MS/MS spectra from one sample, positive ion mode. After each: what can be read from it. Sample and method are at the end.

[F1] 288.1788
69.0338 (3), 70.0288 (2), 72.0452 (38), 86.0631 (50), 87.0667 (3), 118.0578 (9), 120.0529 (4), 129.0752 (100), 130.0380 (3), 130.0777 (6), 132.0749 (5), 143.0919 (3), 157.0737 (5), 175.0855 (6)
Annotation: Probably not a sample metabolite as such: magnesium adduct ion, MgC13H28O5+. (p = 0.64). RT 2.3 min.

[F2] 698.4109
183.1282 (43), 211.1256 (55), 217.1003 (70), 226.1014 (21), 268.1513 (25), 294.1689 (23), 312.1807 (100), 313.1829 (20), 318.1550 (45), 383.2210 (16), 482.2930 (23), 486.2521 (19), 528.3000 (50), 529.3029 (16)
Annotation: Not annotated. RT 2.7 min.

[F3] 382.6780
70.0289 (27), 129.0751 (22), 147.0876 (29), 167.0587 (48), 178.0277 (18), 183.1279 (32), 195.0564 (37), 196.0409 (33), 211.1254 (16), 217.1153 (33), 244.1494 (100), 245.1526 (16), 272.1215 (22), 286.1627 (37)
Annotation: Fragments with one fitting formula: 70.0289 C3H4NO+. RT 2.3 min.

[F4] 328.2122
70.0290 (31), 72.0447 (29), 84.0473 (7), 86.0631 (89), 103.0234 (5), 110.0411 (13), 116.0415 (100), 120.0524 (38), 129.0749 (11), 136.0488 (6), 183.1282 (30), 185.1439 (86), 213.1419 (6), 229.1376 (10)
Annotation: Fragments with one fitting formula: 72.0447 C3H6NO+, 70.0290 C3H4NO+. RT 2.2 min.

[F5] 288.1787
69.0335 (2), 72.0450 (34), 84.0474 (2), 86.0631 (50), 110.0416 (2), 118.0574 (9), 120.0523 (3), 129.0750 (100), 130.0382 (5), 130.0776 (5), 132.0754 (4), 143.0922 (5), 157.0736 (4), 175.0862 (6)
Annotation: Probably not a sample metabolite as such: magnesium adduct ion, MgC13H28O5+. (p = 0.64). RT 2.3 min.

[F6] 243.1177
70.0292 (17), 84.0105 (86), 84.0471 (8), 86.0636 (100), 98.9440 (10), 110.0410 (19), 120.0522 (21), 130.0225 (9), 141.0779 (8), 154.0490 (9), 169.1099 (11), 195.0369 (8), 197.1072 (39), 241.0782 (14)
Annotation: Fragments with one fitting formula: 70.0292 C3H4NO+. RT 2.2 min.

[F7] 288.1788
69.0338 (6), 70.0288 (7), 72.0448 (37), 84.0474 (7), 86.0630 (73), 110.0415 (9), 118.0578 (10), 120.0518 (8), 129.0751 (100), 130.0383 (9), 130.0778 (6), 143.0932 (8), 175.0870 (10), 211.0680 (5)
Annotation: Probably not a sample metabolite as such: magnesium adduct ion, MgC13H28O5+. (p = 0.64). RT 2.2 min.

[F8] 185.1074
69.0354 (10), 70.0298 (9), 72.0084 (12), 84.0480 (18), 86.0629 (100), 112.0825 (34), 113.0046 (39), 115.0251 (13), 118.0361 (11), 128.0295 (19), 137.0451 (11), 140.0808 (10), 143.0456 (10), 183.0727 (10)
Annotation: Not annotated. RT 2.1 min.

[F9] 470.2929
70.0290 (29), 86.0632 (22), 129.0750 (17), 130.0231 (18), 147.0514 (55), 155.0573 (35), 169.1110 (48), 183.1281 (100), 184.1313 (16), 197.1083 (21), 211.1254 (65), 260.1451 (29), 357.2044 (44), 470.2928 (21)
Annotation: Fragments with one fitting formula: 70.0290 C3H4NO+. RT 2.5 min.

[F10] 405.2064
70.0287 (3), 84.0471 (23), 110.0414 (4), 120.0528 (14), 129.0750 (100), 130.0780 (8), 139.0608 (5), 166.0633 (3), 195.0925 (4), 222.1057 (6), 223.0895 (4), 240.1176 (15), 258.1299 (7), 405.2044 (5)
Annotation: Probably not a sample metabolite as such: magnesium adduct ion, MgC14H34N2O8Na+. (p = 0.58). RT 2.1 min.

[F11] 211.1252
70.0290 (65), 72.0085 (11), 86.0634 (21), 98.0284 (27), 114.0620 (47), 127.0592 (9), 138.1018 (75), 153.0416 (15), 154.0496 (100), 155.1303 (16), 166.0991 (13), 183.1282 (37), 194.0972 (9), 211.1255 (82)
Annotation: Unassigned. RT 2.7 min.

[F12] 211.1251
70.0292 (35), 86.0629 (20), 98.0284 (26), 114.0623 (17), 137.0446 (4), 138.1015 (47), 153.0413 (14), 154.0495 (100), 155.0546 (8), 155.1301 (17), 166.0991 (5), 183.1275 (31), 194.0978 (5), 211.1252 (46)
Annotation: No annotation. RT 2.7 min.

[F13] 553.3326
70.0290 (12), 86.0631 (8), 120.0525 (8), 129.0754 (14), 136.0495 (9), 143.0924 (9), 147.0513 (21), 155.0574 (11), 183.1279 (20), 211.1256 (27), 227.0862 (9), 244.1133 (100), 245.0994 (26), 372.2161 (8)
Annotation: Fragments with one fitting formula: 143.0924 C5H11N4O+, 70.0290 C3H4NO+. RT 2.7 min.

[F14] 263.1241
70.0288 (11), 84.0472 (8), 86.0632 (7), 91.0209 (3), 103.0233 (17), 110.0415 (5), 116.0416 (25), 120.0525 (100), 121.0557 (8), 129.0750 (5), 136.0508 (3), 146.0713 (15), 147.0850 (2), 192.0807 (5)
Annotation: Fragments with one fitting formula: 146.0713 C8H8N3+, 70.0288 C3H4NO+. RT 2.2 min.

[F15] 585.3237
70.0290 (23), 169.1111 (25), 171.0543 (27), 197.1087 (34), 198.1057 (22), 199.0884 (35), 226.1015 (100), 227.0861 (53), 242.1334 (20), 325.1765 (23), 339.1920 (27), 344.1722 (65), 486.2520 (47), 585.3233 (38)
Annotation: Fragments with one fitting formula: 70.0290 C3H4NO+. RT 2.6 min.

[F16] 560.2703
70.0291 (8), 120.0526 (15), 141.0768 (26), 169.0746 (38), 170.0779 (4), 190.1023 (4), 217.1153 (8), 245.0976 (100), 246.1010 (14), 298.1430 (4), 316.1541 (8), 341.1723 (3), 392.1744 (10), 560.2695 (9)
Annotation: Fragments with one fitting formula: 141.0768 C5H9N4O+, 70.0291 C3H4NO+. RT 2.7 min.

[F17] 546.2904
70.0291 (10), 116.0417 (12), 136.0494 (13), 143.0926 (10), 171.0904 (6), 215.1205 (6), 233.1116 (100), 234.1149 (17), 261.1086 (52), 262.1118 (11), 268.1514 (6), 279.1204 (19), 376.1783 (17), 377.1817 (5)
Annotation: Fragments with one fitting formula: 143.0926 C5H11N4O+, 70.0291 C3H4NO+. RT 2.7 min.

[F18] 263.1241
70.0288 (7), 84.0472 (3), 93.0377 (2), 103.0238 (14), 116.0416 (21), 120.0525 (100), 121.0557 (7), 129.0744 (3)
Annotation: Fragments with one fitting formula: 70.0288 C3H4NO+. Candidate ion formulas, none certain: C10H19N2O6+, score 0.16. RT 2.4 min.

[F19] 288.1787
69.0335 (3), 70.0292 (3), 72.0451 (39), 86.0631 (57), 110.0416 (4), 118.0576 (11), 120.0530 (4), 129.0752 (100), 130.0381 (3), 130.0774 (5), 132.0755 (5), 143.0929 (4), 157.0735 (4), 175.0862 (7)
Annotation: Probably not a sample metabolite as such: magnesium adduct ion, MgC13H28O5+. (p = 0.64). RT 2.3 min.

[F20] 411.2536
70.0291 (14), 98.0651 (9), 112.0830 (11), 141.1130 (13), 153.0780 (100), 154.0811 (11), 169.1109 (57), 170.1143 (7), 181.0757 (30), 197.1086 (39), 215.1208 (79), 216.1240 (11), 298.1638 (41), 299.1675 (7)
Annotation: Fragments with one fitting formula: 141.1130 C6H13N4+, 70.0291 C3H4NO+. RT 2.7 min.

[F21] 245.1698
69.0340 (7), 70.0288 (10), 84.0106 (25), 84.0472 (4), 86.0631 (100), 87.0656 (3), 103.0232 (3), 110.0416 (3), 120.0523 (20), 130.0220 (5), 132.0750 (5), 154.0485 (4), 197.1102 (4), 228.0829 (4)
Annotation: Fragments with one fitting formula: 70.0288 C3H4NO+, 69.0340 C4H5O+. RT 2.3 min.

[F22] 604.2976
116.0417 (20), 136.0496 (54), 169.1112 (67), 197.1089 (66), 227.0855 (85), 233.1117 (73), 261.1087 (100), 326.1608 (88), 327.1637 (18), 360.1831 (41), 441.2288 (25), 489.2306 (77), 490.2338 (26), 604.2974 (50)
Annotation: Unknown. RT 2.6 min.

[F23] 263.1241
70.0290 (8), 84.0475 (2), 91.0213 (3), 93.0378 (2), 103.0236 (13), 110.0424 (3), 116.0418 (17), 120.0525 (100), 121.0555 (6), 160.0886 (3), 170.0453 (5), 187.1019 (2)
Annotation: Fragments with one fitting formula: 70.0290 C3H4NO+. Candidate ion formulas, none certain: C10H19N2O6+, score 0.16. RT 2.4 min.

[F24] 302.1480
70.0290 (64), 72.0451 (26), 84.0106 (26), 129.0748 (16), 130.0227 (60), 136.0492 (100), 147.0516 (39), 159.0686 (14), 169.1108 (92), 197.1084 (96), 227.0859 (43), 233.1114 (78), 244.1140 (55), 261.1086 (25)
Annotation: Fragments with one fitting formula: 70.0290 C3H4NO+. RT 2.4 min.

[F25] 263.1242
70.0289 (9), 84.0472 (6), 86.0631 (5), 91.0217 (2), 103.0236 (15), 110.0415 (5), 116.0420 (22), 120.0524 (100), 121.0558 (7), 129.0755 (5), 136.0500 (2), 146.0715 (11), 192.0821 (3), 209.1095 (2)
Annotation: Fragments with one fitting formula: 146.0715 C8H8N3+, 70.0289 C3H4NO+. RT 2.2 min.

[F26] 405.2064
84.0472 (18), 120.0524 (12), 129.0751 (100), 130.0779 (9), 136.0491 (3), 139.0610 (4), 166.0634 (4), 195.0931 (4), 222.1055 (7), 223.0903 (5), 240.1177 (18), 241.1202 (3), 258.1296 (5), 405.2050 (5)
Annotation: Probably not a sample metabolite as such: magnesium adduct ion, MgC14H34N2O8Na+. (p = 0.58). RT 2.3 min.

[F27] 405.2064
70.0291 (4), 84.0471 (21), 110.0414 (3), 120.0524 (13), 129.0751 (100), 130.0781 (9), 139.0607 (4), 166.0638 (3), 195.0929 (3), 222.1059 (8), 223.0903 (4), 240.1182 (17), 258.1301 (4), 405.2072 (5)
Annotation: Probably not a sample metabolite as such: magnesium adduct ion, MgC14H34N2O8Na+. (p = 0.58). RT 2.2 min.

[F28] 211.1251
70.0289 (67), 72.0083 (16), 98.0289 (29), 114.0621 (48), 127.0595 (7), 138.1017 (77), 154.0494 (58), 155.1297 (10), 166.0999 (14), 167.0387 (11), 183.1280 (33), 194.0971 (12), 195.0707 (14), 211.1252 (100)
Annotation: Precursor loses NH3 to 194.0971. RT 2.7 min.

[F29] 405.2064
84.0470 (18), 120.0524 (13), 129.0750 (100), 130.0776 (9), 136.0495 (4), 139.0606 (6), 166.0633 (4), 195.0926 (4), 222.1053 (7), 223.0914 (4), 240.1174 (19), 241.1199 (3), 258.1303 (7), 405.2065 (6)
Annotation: Probably not a sample metabolite as such: magnesium adduct ion, MgC14H34N2O8Na+. (p = 0.58). RT 2.2 min.

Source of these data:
Source: Staphylococcus sp.
Acquired on: impact HD
Study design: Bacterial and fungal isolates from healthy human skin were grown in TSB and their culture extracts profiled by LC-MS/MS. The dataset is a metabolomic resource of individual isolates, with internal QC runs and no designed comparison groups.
Setting: human skin isolate
Medium: TSB
Extract: SPE HLB, 100% MeOH elution
Material: culture extract of skin isolate
Dataset: Human Skin Microbiome Isolates
Keywords: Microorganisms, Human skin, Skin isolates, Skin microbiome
